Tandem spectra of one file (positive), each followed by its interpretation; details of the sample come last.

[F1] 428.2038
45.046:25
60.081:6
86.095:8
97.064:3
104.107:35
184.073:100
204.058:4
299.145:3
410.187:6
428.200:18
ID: Likely the lipid LPC 9:1;O2 (C17H34NO9P, [M+H]+).
Peaks: 428.200 precursor | 184.073 C5H15NO4P+ | 104.107 C5H14NO+ | 86.095 C5H12N+ | 60.081 C3H10N+

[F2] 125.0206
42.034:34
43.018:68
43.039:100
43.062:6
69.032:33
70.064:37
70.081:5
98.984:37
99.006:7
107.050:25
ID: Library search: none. No formula scored well. Fragments with one fitting formula: 43.018 C2H3O+.

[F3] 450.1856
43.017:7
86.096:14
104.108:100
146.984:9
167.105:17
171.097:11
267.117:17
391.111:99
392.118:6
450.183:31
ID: Tentatively the lipid LPC 9:1;O2 (C17H34NO9P, [M+Na]+).
Peaks: 450.183 precursor | 391.111 C14H25NaO9P+ (loss of C3H9N) | 267.117 C12H20NaO5+ | 171.097 C7H16NaO3+ | 146.984 C4H4O4P+ | 104.108 C5H14NO+ | 86.096 C5H12N+ | 43.017 C2H3O+

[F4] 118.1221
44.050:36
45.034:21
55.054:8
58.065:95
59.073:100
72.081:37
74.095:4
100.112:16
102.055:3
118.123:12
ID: Likely N,N-Diethylethanolamine, CCN(CC)CCO (C6H15NO, [M+H]+).
Peaks: 118.123 precursor | 100.112 C6H14N+ (loss of H2O) | 72.081 C4H10N+ (loss of C2H6O) | 58.065 C3H8N+ (loss of C3H8O) | 55.054 C4H7+ (loss of C2H9NO) | 45.034 C2H5O+ (loss of C4H11N) | 44.050 C2H6N+ (loss of C4H10O)
Possible structures for C6H15NO [M+H]+ (probability): N,N-Diethylethanolamine, CCN(CC)CCO: 0.80 | none of these: 0.20

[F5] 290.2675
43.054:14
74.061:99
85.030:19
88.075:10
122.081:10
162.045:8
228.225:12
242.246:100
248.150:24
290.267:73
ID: [M+H]+ of C16H35NO3; a weak lead is N,N-bis(2-hydroxyethyl)dodecan-1-amine oxide, CCCCCCCCCCCC[N+]([O-])(CCO)CCO or something close to it.
Peaks: 290.267 precursor | 242.246 C15H32NO+ (loss of CH4O2) | 122.081 C4H12NO3+ | 88.075 C4H10NO+ | 85.030 C4H5O2+ | 74.061 C3H8NO+ | 43.054 C3H7+
Possible structures for C16H35NO3 [M+H]+ (probability): N,N-bis(2-hydroxyethyl)dodecan-1-amine oxide, CCCCCCCCCCCC[N+]([O-])(CCO)CCO: 0.64 | none of these: 0.36

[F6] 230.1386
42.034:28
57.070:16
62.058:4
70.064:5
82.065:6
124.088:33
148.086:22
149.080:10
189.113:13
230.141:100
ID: Best ion formula, uncertain: C12H16N5+.
Peaks: 230.141 precursor | 189.113 C10H13N4+ (loss of C2H3N) | 148.086 C8H10N3+ (loss of C4H6N2) | 124.088 C6H10N3+ | 82.065 C5H8N+ | 70.064 C4H8N+ | 57.070 C4H9+ | 42.034 C2H4N+

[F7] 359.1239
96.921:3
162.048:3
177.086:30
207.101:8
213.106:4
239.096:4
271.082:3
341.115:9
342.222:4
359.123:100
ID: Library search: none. Formula candidates: C18H19N2O6+, score 0.40. Losses from the precursor: H2O to 341.115.

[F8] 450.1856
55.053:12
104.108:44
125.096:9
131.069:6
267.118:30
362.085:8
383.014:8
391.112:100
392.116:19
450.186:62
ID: Likely the lipid LPC 9:1;O2 (C17H34NO9P, [M+Na]+).
Peaks: 450.186 precursor | 391.112 C14H25NaO9P+ (loss of C3H9N) | 267.118 C12H20NaO5+ | 131.069 C6H11O3+ | 125.096 C8H13O+ | 104.108 C5H14NO+ | 55.053 C4H7+

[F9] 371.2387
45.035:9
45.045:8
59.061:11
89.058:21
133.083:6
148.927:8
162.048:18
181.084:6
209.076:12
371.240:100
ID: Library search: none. No formula scored well. Fragments with one fitting formula: 59.061 C2H7N2+, 45.035 C2H5O+.

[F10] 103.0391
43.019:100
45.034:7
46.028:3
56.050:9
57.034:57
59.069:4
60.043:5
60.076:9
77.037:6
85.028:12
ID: [M+H]+ of C4H6O3; best candidate, uncertain: Acetoacetic acid, CC(=O)CC(=O)O.
Peaks: 85.028 C4H5O2+ (loss of H2O) | 57.034 C3H5O+ (loss of CH2O2) | 45.034 C2H5O+ (loss of C2H2O2) | 43.019 C2H3O+ (loss of C2H4O2)
Possible structures for C4H6O3 [M+H]+ (probability): Acetoacetic acid, CC(=O)CC(=O)O: 0.60 | none of these: 0.40

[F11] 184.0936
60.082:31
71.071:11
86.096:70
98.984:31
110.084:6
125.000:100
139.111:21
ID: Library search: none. No formula scored well. Fragments with one fitting formula: 86.096 C5H12N+, 60.082 C3H10N+.

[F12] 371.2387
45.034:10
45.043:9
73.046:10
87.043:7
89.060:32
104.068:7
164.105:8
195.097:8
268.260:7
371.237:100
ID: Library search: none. No formula scored well. Fragments with one fitting formula: 89.060 C4H9O2+, 87.043 C4H7O2+, 45.034 C2H5O+. Often a marker: 89.060 (polyethylene glycol unit); isomers are possible.

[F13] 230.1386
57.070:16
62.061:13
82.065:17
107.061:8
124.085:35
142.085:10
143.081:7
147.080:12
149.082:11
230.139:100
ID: Best ion formula, uncertain: C12H16N5+.
Peaks: 230.139 precursor | 149.082 C7H9N4+ (loss of C5H7N) | 124.085 C6H10N3+ | 107.061 C6H7N2+ | 82.065 C5H8N+ | 57.070 C4H9+

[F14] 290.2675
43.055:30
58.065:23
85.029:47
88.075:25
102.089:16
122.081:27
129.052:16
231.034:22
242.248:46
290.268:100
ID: Best ion formula, uncertain: C16H36NO3+.
Peaks: 290.268 precursor | 242.248 C15H32NO+ (loss of CH4O2) | 122.081 C4H12NO3+ | 88.075 C4H10NO+ | 85.029 C4H5O2+ | 58.065 C3H8N+ | 43.055 C3H7+
Possible structures for C16H32O3 [M+NH4]+ (probability): 16-hydroxypalmitic acid, O=C(O)CCCCCCCCCCCCCCCO: 0.13 | none of these: 0.87

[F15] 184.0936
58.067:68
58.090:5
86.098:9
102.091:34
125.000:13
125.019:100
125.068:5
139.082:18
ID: Best ion formula, uncertain: C7H15NNaO3+. The call may need more than this one scan.
Peaks: 125.019 C4H6NaO3+ (loss of C3H9N) | 102.091 C5H12NO+ (loss of C2H3NaO2) | 86.098 C5H12N+ (loss of C2H3NaO3)
Possible structures for C7H16NO3 [M+Na]+ (probability): Carnitine, C[N+](C)(C)CC(O)CC(=O)O: 0.46 | none of these: 0.54

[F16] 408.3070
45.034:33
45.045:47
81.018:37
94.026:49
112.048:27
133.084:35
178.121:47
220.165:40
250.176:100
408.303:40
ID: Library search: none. No formula scored well. Fragments with one fitting formula: 45.034 C2H5O+.

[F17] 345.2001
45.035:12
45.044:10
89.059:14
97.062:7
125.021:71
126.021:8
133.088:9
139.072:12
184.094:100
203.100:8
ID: [2M+Na]+ of C7H15NO3; best candidate, uncertain: Carnitine, C[N+](C)(C)CC(O)CC(=O)O. Another ion of the same compound would help confirm this.
Peaks: 203.100 C6H16N2NaO4+ | 184.094 C7H15NNaO3+ | 125.021 C4H6NaO3+ | 97.062 C4H10NaO+ | 89.059 C4H9O2+ | 45.035 C2H5O+

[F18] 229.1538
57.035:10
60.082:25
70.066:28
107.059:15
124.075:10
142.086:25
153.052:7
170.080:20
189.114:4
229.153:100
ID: [M]+ of C11H21N2O3; best candidate, uncertain: Tmap, CC(C(=O)N1CCCC1C(=O)[O-])[N+](C)(C)C.
Peaks: 229.153 precursor | 170.080 C8H12NO3+ (loss of C3H9N) | 142.086 C7H12NO2+ (loss of C4H9NO) | 124.075 C7H10NO+ | 107.059 C6H7N2+ | 70.066 C4H8N+ | 60.082 C3H10N+ | 57.035 C3H5O+
Possible structures for C11H20N2O3 [M]+ (probability): Tmap, CC(C(=O)N1CCCC1C(=O)[O-])[N+](C)(C)C: 0.66 | none of these: 0.34

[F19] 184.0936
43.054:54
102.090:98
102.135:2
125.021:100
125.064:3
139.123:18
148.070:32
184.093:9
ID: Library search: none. No formula scored well. Losses from the precursor: C3H9N to 125.021. Fragments with one fitting formula: 43.054 C3H7+.

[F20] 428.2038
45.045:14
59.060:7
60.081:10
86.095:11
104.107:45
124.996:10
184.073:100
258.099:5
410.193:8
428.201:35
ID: Likely the lipid LPC 9:1;O2 (C17H34NO9P, [M+H]+).
Peaks: 428.201 precursor | 410.193 C17H33NO8P+ (loss of H2O) | 184.073 C5H15NO4P+ | 104.107 C5H14NO+ | 86.095 C5H12N+ | 60.081 C3H10N+

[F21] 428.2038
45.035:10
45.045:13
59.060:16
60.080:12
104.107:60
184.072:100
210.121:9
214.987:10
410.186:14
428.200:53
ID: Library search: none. No formula scored well. Fragments with one fitting formula: 104.107 C5H14NO+, 60.080 C3H10N+, 59.060 C2H7N2+, 45.035 C2H5O+. Often a marker: 104.107 (choline); isomers are possible.

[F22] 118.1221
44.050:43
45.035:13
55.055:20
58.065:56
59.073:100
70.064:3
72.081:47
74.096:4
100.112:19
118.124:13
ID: Likely N,N-Diethylethanolamine, CCN(CC)CCO (C6H15NO, [M+H]+). Class: Organonitrogen compounds.
Peaks: 118.124 precursor | 100.112 C6H14N+ (loss of H2O) | 72.081 C4H10N+ (loss of C2H6O) | 58.065 C3H8N+ (loss of C3H8O) | 55.055 C4H7+ (loss of C2H9NO) | 45.035 C2H5O+ (loss of C4H11N) | 44.050 C2H6N+ (loss of C4H10O)
Possible structures for C6H15NO [M+H]+ (probability): N,N-Diethylethanolamine, CCN(CC)CCO: 0.80 | none of these: 0.20

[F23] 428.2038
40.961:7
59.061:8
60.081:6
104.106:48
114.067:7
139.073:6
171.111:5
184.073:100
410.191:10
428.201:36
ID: Likely the lipid LPC 9:1;O2 (C17H34NO9P, [M+H]+).
Peaks: 428.201 precursor | 410.191 C17H33NO8P+ (loss of H2O) | 184.073 C5H15NO4P+ | 104.106 C5H14NO+ | 60.081 C3H10N+

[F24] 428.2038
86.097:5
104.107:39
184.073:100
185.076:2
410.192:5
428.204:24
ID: Likely the lipid LPC 9:1;O2 (C17H34NO9P, [M+H]+).
Peaks: 428.204 precursor | 410.192 C17H33NO8P+ (loss of H2O) | 184.073 C5H15NO4P+ | 104.107 C5H14NO+ | 86.097 C5H12N+

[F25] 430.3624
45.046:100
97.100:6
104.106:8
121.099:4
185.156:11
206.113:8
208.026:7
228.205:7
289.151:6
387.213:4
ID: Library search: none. Formula candidates: C23H48N3O4+, score 0.14. Fragments with one fitting formula: 104.106 C5H14NO+, 97.100 C7H13+.

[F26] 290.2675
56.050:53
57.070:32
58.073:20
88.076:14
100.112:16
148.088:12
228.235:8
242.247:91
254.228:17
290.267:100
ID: [M+H]+ of C16H35NO3; a weak lead is N,N-bis(2-hydroxyethyl)dodecan-1-amine oxide, CCCCCCCCCCCC[N+]([O-])(CCO)CCO or something close to it. This scan alone may not settle the call.
Peaks: 290.267 precursor | 242.247 C15H32NO+ (loss of CH4O2) | 100.112 C6H14N+ | 88.076 C4H10NO+ | 57.070 C4H9+ | 56.050 C3H6N+
Possible structures for C16H35NO3 [M+H]+ (probability): N,N-bis(2-hydroxyethyl)dodecan-1-amine oxide, CCCCCCCCCCCC[N+]([O-])(CCO)CCO: 0.63 | none of these: 0.37

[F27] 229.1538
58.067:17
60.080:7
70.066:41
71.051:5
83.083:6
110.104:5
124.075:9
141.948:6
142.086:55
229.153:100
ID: [M]+ of C11H21N2O3; best candidate, uncertain: Tmap, CC(C(=O)N1CCCC1C(=O)[O-])[N+](C)(C)C.
Peaks: 229.153 precursor | 142.086 C7H12NO2+ (loss of C4H9NO) | 124.075 C7H10NO+ | 71.051 C4H7O+ | 70.066 C4H8N+ | 60.080 C3H10N+ | 58.067 C3H8N+
Possible structures for C11H20N2O3 [M]+ (probability): Tmap, CC(C(=O)N1CCCC1C(=O)[O-])[N+](C)(C)C: 0.69 | none of these: 0.31

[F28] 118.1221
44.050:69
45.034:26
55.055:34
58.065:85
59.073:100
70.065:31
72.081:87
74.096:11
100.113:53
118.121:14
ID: Likely N,N-Diethylethanolamine, CCN(CC)CCO (C6H15NO, [M+H]+).
Peaks: 118.121 precursor | 100.113 C6H14N+ (loss of H2O) | 74.096 C4H12N+ (loss of C2H4O) | 72.081 C4H10N+ (loss of C2H6O) | 70.065 C4H8N+ (loss of C2H8O) | 58.065 C3H8N+ (loss of C3H8O) | 55.055 C4H7+ (loss of C2H9NO) | 45.034 C2H5O+ (loss of C4H11N) | 44.050 C2H6N+ (loss of C4H10O)
Possible structures for C6H15NO [M+H]+ (probability): N,N-Diethylethanolamine, CCN(CC)CCO: 0.79 | none of these: 0.21

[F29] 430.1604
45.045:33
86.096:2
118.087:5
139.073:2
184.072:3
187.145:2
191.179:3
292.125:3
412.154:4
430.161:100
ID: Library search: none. Formula candidates: C21H24N3O7+, score 0.20. Losses from the precursor: H2O to 412.154. Fragments with one fitting formula: 118.087 C5H12NO2+, 86.096 C5H12N+.

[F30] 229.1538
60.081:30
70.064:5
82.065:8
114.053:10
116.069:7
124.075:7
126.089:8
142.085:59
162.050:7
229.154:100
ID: [M]+ of C11H21N2O3; best candidate, uncertain: Tmap, CC(C(=O)N1CCCC1C(=O)[O-])[N+](C)(C)C.
Peaks: 229.154 precursor | 142.085 C7H12NO2+ (loss of C4H9NO) | 124.075 C7H10NO+ | 116.069 C5H10NO2+ | 114.053 C5H8NO2+ | 82.065 C5H8N+ | 70.064 C4H8N+ | 60.081 C3H10N+
Possible structures for C11H20N2O3 [M]+ (probability): Tmap, CC(C(=O)N1CCCC1C(=O)[O-])[N+](C)(C)C: 0.66 | none of these: 0.34

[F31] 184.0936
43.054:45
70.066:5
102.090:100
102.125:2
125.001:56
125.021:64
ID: [M+Na]+ of C7H15NO3; best candidate, uncertain: Carnitine, C[N+](C)(C)CC(O)CC(=O)O. This scan alone may not settle the call.
Peaks: 125.021 C4H6NaO3+ (loss of C3H9N) | 102.090 C5H12NO+ (loss of C2H3NaO2) | 70.066 C4H8N+ | 43.054 C3H7+
Possible structures for C7H16NO3 [M+Na]+ (probability): Carnitine, C[N+](C)(C)CC(O)CC(=O)O: 0.67 | none of these: 0.33

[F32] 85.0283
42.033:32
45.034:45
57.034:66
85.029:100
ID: Best ion formula, uncertain: C4H5O2+.
Peaks: 85.029 precursor | 57.034 C3H5O+ (loss of CO)
Possible structures for C4H4O2 [M+H]+ (probability): 2(5H)-Furanone, O=C1C=CCO1: 0.36 | none of these: 0.64

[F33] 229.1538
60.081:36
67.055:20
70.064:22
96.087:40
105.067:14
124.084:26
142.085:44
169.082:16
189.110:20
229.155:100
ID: Best ion formula, uncertain: C11H21N2O3+. The call may need more than this one scan.
Peaks: 229.155 precursor | 142.085 C7H12NO2+ (loss of C4H9NO) | 105.067 C3H9N2O2+ | 70.064 C4H8N+ | 67.055 C5H7+ | 60.081 C3H10N+

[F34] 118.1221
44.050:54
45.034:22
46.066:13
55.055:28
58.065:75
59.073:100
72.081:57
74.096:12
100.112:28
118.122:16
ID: Likely N,N-Diethylethanolamine, CCN(CC)CCO (C6H15NO, [M+H]+). Class: Organonitrogen compounds.
Peaks: 118.122 precursor | 100.112 C6H14N+ (loss of H2O) | 74.096 C4H12N+ (loss of C2H4O) | 72.081 C4H10N+ (loss of C2H6O) | 58.065 C3H8N+ (loss of C3H8O) | 55.055 C4H7+ (loss of C2H9NO) | 46.066 C2H8N+ (loss of C4H8O) | 45.034 C2H5O+ (loss of C4H11N) | 44.050 C2H6N+ (loss of C4H10O)
Possible structures for C6H15NO [M+H]+ (probability): N,N-Diethylethanolamine, CCN(CC)CCO: 0.80 | none of these: 0.20

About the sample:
Organism: Homo sapiens
Acquired on: 6545 Q-TOF LC/MS
Title: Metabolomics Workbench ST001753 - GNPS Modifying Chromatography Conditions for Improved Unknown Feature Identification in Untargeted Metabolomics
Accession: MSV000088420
